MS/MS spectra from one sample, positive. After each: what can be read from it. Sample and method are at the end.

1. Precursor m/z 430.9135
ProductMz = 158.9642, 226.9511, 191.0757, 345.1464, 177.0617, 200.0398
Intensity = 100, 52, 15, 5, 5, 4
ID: Probably not a sample metabolite as such: salt cluster ion, C6O6F9Na4+. tR 0.9 min.

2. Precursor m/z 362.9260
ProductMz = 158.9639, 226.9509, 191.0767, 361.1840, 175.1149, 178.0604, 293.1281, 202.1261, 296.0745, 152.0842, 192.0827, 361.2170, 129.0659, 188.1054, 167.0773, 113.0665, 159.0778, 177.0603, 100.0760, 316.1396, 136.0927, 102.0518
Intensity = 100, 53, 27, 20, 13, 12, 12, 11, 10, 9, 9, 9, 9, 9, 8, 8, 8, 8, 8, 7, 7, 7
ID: Probably not a sample metabolite as such: salt cluster ion, C5HO6F6Na4+. A better scan would help confirm this. tR 0.9 min.

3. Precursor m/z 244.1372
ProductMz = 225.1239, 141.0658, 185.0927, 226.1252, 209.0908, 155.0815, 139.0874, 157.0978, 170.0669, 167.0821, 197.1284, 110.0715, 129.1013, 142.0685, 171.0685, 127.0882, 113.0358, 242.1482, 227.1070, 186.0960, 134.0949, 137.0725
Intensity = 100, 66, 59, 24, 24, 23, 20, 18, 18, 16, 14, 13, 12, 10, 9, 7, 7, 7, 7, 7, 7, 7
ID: Formula: undetermined. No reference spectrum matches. tR 1.0 min.

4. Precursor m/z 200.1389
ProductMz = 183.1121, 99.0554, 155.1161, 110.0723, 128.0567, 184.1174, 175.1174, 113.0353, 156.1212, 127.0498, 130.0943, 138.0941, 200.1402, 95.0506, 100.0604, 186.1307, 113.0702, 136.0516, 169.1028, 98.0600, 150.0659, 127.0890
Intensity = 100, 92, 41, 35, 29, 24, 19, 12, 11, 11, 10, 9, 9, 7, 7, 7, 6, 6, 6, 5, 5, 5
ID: Tentative composition C9H18N3O2+. A better scan would help confirm this. tR 1.0 min.
Fragment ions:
  98.0600 = C5H8NO+ loss of C4H10N2O
  99.0554 = C4H7N2O+ loss of C5H11NO
  113.0353 = C4H5N2O2+ loss of C5H13N
  113.0702 = C5H9N2O+ loss of C4H9NO
  127.0498 = C5H7N2O2+ loss of C4H11N
  183.1121 = C9H15N2O2+ loss of NH3
  200.1402 = precursor

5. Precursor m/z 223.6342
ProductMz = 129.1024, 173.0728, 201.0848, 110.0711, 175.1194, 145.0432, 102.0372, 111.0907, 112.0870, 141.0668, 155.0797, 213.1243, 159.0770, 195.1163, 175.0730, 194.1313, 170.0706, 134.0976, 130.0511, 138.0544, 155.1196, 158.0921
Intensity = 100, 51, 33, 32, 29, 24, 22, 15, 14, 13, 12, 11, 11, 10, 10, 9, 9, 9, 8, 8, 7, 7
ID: Formula: undetermined. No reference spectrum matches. tR 1.0 min.

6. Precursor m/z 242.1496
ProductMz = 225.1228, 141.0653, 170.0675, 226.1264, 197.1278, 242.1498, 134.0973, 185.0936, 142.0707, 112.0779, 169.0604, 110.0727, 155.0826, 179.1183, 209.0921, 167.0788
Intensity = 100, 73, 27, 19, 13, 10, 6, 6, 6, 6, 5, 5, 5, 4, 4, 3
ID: Tentative composition C11H20N3O3+. tR 1.0 min.
Candidates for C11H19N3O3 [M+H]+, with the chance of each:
  NCCCCC1NC(=O)C2CC(O)CN2C1=O (in silico): 11%
  CC(C)CC1NC(=O)C(CCC(N)=O)NC1=O: 8%
  something else: 81%
Fragment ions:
  134.0973 = C9H12N+ loss of C2H8N2O3
  141.0653 = C6H9N2O2+ loss of C5H11NO
  169.0604 = C7H9N2O3+ loss of C4H11N
  179.1183 = C10H15N2O+ loss of CH5NO2
  197.1278 = C10H17N2O2+ loss of CH3NO
  225.1228 = C11H17N2O3+ loss of NH3
  242.1498 = precursor

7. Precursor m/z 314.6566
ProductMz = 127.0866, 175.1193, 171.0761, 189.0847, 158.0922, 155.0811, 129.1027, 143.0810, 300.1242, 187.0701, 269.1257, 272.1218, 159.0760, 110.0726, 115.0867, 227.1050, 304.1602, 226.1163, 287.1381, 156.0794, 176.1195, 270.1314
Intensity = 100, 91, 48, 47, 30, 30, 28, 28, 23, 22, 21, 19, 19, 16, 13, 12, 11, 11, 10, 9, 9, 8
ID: Formula: undetermined. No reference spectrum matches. tR 1.0 min.

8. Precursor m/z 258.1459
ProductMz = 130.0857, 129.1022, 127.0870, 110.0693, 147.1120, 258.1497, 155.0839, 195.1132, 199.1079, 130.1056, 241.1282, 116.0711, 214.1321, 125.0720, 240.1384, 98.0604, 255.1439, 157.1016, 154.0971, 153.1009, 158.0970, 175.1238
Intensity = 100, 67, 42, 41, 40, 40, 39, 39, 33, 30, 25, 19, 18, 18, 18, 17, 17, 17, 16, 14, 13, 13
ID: By mass alone: 154.0971 C7H12N3O+, 129.1022 C6H13N2O+, 127.0870 C6H11N2O+, 116.0711 C5H10NO2+, 98.0604 C5H8NO+. Formula: undetermined. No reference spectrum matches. tR 1.0 min.

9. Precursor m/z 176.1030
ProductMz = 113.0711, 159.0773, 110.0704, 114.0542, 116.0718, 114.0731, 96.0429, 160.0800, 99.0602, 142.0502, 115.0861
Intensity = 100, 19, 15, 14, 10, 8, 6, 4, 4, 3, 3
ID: Mass differences fit NH3 to 159.0773. Formula candidates: C6H14N3O3+, score 0.76. If right, neutral C6H13N3O3, [M+H]+. Under C6H14N3O3+: fragments: 159.0773 C6H11N2O3+, 114.0542 C5H8NO2+, 113.0711 C5H9N2O+, 110.0704 C5H8N3+. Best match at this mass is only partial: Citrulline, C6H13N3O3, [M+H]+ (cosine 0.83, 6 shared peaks). tR 1.1 min.

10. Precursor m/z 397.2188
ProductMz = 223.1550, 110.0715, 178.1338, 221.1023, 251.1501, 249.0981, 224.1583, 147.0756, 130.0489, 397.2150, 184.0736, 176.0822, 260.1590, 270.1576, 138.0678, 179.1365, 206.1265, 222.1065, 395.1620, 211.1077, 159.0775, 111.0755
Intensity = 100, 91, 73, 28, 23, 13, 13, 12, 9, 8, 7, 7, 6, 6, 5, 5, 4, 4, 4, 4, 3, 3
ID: Tentatively CC(C)CC(NC(=O)C(N)Cc1cnc[nH]1)C(=O)NC(CCC(N)=O)C(=O)O or a related isomer (C17H28N6O5, [M+H]+). tR 1.1 min.
Candidates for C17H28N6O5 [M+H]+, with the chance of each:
  CC(C)CC(NC(=O)C(N)Cc1cnc[nH]1)C(=O)NC(CCC(N)=O)C(=O)O: 10%
  CCC(C)C(NC(=O)C(N)Cc1cnc[nH]1)C(=O)NC(CCC(N)=O)C(=O)O: 4%
  something else: 86%
Fragment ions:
  110.0715 = C5H8N3+
  147.0756 = C5H11N2O3+
  176.0822 = C9H10N3O+
  178.1338 = C10H16N3+
  221.1023 = C10H13N4O2+ loss of C7H16N2O3
  223.1550 = C11H19N4O+ loss of C6H10N2O4
  249.0981 = C11H13N4O3+ loss of C6H16N2O2
  251.1501 = C12H19N4O2+ loss of C5H10N2O3
  397.2150 = precursor

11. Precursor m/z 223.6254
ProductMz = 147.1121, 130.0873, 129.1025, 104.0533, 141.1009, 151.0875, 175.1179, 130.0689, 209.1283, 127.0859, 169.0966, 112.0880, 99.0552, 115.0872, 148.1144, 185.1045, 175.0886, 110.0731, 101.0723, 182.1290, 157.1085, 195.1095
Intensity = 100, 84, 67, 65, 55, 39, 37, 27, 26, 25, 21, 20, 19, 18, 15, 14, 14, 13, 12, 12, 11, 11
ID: Formula: undetermined. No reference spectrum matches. tR 1.1 min.

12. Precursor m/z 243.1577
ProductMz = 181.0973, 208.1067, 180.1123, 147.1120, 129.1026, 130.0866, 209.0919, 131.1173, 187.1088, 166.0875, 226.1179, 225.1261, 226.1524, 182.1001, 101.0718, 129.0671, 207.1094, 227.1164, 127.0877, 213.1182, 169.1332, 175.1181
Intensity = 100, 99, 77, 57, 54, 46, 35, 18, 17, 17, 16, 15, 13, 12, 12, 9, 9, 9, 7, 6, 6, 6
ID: Formula: undetermined. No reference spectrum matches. tR 1.1 min.

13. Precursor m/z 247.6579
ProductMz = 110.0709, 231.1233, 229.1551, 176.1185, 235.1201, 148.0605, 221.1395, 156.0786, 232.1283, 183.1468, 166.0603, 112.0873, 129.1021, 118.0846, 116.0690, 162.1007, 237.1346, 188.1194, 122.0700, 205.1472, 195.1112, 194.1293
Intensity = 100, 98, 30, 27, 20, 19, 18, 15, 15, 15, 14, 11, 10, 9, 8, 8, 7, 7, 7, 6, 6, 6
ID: Formula: undetermined. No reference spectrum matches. tR 1.1 min.

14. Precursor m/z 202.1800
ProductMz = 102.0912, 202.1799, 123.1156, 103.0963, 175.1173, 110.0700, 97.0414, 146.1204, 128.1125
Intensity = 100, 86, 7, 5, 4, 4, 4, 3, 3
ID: C11H24NO2+; most likely C11H23NO2 as [M+H]+. No structure assigned. A better scan would help confirm this. tR 1.2 min.
Candidates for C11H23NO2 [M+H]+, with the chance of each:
  4-Hydroxy-1-(2-hydroxyethyl)-2,2,6,6-tetramethylpiperidine, CC1(C)CC(O)CC(C)(C)N1CCO: 29%
  something else: 71%
Fragment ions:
  102.0912 = C5H12NO+ loss of C6H12O
  202.1799 = precursor

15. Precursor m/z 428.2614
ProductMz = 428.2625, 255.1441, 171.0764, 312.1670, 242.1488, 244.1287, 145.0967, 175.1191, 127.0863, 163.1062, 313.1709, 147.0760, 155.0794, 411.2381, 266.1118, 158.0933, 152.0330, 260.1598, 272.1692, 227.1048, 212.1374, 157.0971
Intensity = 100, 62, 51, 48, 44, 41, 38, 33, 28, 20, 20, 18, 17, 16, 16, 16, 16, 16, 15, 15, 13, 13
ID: C18H34N7O5+; most likely C18H33N7O5 as [M+H]+. No structure assigned. tR 1.2 min.
Fragment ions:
  127.0863 = C6H11N2O+
  145.0967 = C6H13N2O2+
  147.0760 = C5H11N2O3+
  152.0330 = C5H4N4O2+•
  155.0794 = C5H9N5O+•
  157.0971 = C7H13N2O2+
  158.0933 = C6H12N3O2+
  171.0764 = C7H11N2O3+
  175.1191 = C6H15N4O2+
  212.1374 = C8H16N6O+•
  227.1048 = C11H11N6+
  244.1287 = C10H18N3O4+ loss of C8H16N4O
  260.1598 = C11H22N3O4+ loss of C7H12N4O
  266.1118 = C10H14N6O3+•
  312.1670 = C13H22N5O4+ loss of C5H12N2O
  428.2625 = precursor

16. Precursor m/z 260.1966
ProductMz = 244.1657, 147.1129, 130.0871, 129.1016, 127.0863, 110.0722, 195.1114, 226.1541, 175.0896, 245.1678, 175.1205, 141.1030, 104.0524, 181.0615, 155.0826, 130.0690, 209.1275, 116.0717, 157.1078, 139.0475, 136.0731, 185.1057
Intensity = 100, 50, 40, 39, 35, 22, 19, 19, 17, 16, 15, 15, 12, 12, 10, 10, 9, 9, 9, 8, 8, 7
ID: Tentative composition C12H26N3O3+. The call may need more than this one scan. tR 1.2 min.
Fragment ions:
  127.0863 = C6H11N2O+ loss of C6H15NO2
  129.1016 = C6H13N2O+ loss of C6H13NO2
  130.0871 = C6H12NO2+ loss of C6H14N2O
  141.1030 = C7H13N2O+ loss of C5H13NO2
  147.1129 = C6H15N2O2+ loss of C6H11NO
  226.1541 = C11H20N3O2+ loss of CH6O
  244.1657 = C11H22N3O3+ loss of CH4

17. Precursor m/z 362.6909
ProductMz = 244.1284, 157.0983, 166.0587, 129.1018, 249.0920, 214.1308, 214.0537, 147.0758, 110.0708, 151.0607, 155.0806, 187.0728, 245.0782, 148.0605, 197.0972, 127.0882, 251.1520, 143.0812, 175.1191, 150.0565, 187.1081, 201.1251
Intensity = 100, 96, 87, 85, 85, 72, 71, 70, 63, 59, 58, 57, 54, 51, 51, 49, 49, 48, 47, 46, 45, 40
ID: By mass alone: 148.0605 C5H10NO4+, 147.0758 C5H11N2O3+, 143.0812 C6H11N2O2+, 110.0708 C5H8N3+. Commonly read as 110.0708 (histidine immonium), though other structures fit. Formula: undetermined. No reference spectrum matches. tR 1.2 min.

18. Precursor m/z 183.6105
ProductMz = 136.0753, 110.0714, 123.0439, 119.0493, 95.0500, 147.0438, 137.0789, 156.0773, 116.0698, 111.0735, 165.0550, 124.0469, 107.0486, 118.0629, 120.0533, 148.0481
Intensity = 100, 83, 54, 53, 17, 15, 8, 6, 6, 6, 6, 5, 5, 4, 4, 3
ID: Formula: undetermined. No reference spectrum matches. tR 1.3 min.

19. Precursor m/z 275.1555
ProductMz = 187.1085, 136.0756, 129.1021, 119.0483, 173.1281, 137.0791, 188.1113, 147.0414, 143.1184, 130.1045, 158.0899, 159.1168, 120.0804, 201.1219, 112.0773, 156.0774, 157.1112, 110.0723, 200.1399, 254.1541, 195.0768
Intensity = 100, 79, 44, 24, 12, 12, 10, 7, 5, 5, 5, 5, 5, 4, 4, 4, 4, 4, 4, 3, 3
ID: By mass alone: 143.1184 C7H15N2O+. Formula: undetermined. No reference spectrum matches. tR 1.3 min.

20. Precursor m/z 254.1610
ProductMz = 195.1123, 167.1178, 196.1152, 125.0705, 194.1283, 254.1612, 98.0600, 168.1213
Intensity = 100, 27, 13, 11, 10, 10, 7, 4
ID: Tentatively Verpacamide A, NC(N)=NCCCC1NC(=O)C2CCCN2C1=O or a related isomer (C11H19N5O2, [M+H]+). Likely class: Carboxylic acids and derivatives. tR 1.3 min.
Candidates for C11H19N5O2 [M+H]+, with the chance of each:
  Verpacamide A, NC(N)=NCCCC1NC(=O)C2CCCN2C1=O: 59%
  something else: 41%
Fragment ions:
  98.0600 = C5H8NO+ loss of C6H12N4O
  125.0705 = C6H9N2O+ loss of C5H11N3O
  167.1178 = C9H15N2O+ loss of C2H5N3O
  194.1283 = C10H16N3O+ loss of CH4N2O
  195.1123 = C10H15N2O2+ loss of CH5N3
  254.1612 = precursor

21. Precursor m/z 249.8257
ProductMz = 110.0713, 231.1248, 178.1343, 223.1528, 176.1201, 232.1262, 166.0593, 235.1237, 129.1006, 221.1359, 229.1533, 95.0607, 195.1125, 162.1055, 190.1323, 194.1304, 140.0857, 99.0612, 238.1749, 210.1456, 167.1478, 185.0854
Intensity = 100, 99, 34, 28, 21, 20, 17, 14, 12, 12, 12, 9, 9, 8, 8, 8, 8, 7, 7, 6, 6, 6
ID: Formula: undetermined. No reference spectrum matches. tR 1.3 min.

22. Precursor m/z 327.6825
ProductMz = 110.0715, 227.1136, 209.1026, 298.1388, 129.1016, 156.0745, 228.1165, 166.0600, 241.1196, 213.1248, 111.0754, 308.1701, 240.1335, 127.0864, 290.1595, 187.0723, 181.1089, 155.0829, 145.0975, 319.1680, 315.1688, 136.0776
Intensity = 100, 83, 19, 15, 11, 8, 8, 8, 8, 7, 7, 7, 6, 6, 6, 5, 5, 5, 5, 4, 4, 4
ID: By mass alone: 127.0864 C6H11N2O+, 110.0715 C5H8N3+. Commonly read as 110.0715 (histidine immonium), though other structures fit. Formula: undetermined. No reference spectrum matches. tR 1.6 min.

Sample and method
Source: Cutibacterium acnes
Acquired on: maXis
Method: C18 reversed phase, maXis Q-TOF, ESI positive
Medium: BHI with XAD16
Treatment: monoculture
Strain: KPA171202
Extract: methanol-water (4:1)
Setting: anaerobic
Material: culture XAD16 extract
Title: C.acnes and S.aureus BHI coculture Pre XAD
